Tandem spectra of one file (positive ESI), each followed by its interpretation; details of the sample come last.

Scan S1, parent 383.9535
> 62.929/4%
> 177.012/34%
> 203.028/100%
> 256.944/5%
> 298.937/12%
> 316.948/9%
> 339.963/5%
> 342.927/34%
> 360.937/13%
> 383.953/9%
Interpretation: Likely inorganic or metal-containing ion. Retention time: 2.6 min.

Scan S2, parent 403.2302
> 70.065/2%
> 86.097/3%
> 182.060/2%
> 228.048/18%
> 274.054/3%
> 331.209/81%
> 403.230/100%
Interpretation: Tentative composition C18H36NaO8+. Retention time: 2.6 min.
Peaks: 403.230: C18H36NaO8+ (precursor); 331.209: C15H32NaO6+
Possible structures for C18H36O8 [M+Na]+ (probability): CC(O)COC(C)COC(C)COC(C)COC(C)COCCC(=O)O, p=0.18; CCC(C)COCCOCCOCCOCCOCCOCCC(=O)O, p=0.11; CC(O)COC(C)COC(C)COC(C)COC(C)COC(C)C(=O)O (in silico), p=0.03; not listed, p=0.68

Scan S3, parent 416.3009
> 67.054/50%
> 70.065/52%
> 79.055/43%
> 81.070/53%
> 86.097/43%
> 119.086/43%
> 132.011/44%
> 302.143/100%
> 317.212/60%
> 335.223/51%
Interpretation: The ion is C22H42NO6+. A better scan would help confirm this. Retention time: 2.6 min.
Peaks: 335.223: C20H31O4+; 317.212: C20H29O3+; 119.086: C9H11+; 86.097: C5H12N+; 81.070: C6H9+; 79.055: C6H7+; 70.065: C4H8N+; 67.054: C5H7+

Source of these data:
Sample origin: Mus musculus
MS platform: Q Exactive
Study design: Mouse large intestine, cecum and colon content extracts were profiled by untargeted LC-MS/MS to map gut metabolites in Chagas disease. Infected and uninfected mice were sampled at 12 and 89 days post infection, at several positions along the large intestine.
Treatment: Trypanosoma cruzi infection
Time: 12 days post infection
Health: Chagas disease
Method: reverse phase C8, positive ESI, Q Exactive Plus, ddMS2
Setting: 5 cm from anus
Material: large intestine tissue
Project: Mice GIMap Large-Intestine Positive
